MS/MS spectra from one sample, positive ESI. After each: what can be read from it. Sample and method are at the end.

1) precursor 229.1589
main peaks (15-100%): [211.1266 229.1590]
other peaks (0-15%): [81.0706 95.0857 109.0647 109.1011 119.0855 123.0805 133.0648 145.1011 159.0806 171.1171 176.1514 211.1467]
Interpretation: Best ion formula, uncertain: C16H21O+. Eluted at 614 s.
Candidates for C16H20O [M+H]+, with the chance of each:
  CC1=CCC2C(CC3CC32)C(=O)C2CC=CC12, p=0.14
  2,3,4a-trimethyl-4,4b,5,9a-tetrahydro-1H-fluoren-9-one, CC1=C(C)CC2(C)C(C1)C(=O)C1=CC=CCC12, p=0.06
  CC1C(=O)C2C3=C(CCCC3)C1C1CC=CC21, p=0.05
  1,8a-dimethyl-3,4,4a,4b,5,8-hexahydrophenanthren-2-one, CC1=C2C=CC3(C)CC=CCC3C2CCC1=O, p=0.05
  other, p=0.70

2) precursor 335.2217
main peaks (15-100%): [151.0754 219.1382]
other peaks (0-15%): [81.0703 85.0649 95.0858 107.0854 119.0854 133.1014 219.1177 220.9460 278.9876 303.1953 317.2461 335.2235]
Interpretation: Losses from the precursor: CH4O to 303.1953. Ion C20H31O4+, likely [M+H]+ of C20H30O4; structure open. Eluted at 636 s.

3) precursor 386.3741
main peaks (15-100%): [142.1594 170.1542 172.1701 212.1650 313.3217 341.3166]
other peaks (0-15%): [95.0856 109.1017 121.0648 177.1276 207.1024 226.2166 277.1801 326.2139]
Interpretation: Losses from the precursor: C2H7N to 341.3166. Best ion formula, uncertain: C22H48N3O2+. Eluted at 629 s.

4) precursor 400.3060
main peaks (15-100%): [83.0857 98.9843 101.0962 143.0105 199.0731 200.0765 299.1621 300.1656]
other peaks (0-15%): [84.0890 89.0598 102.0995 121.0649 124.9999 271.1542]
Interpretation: Ion C22H42NO5+, likely [M+NH4]+ of C22H38O5; structure open. Much of the strong signal is not assigned to this ion. Eluted at 620 s.

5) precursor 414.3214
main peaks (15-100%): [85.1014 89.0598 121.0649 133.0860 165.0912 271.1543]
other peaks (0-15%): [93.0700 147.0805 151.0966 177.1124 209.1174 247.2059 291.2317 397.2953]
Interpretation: Ion C23H44NO5+, likely [M+NH4]+ of C23H40O5; structure open. Eluted at 635 s.
Candidates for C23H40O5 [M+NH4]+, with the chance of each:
  CCCCCCC(C)(C)c1ccc(OCCOCCOCCOCCO)cc1, p=0.30
  other, p=0.70

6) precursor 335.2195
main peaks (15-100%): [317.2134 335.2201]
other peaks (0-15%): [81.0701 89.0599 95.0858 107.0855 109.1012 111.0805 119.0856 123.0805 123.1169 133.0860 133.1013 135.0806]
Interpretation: Ion C18H32NaO4+, likely [M+Na]+ of C18H32O4; structure open. A better scan would help confirm this. Eluted at 600 s.

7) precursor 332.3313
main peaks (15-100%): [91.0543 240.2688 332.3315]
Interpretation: Tentatively Benzyl-dimethyl-tetradecylammonium, CCCCCCCCCCCCCC[N+](C)(C)Cc1ccccc1 or a related isomer (C23H42N, [M]+). Class: Benzene and substituted derivatives. Eluted at 611 s.
Candidates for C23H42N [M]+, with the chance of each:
  Benzyl-dimethyl-tetradecylammonium, CCCCCCCCCCCCCC[N+](C)(C)Cc1ccccc1, p=0.32
  other, p=0.68

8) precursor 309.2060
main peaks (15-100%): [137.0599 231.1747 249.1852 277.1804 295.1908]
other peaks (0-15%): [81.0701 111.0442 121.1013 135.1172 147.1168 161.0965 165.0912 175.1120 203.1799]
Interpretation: Losses from the precursor: CH4O to 277.1804, C2H4O2 to 249.1852. Ion C18H29O4+, likely [M+H]+ of C18H28O4; structure open. Eluted at 633 s.

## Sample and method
Source given for the study: Ocean Environmental Samples
Instrument: Q Exactive
Study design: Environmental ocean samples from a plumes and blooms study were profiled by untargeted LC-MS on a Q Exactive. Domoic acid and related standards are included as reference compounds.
Sample: method: Q Exactive LC-MS
Data set: 220420 PlumesBlooms EnvMetabOrbi
